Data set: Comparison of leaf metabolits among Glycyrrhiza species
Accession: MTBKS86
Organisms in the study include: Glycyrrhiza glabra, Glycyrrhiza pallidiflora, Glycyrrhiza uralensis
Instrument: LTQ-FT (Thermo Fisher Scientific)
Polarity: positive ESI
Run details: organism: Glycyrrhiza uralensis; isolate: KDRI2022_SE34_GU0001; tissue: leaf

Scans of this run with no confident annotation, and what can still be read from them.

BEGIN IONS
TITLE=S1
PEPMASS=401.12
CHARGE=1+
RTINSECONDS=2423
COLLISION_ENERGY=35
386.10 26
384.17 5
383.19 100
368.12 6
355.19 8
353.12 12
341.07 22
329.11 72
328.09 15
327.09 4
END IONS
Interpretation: Tentative composition C14H21N6O6S+. The call may need more than this one scan.

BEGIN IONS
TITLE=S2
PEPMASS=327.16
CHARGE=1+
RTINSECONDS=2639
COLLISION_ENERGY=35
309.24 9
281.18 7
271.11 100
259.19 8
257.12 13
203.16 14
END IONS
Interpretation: Tentative composition C20H23O4+. The call may need more than this one scan.

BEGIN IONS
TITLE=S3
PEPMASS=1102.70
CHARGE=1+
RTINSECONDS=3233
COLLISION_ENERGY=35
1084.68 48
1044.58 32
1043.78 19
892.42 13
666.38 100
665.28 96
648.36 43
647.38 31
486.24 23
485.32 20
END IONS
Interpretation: Tentative composition C56H100N3O18+. The call may need more than this one scan. Estimated probability 0.59.
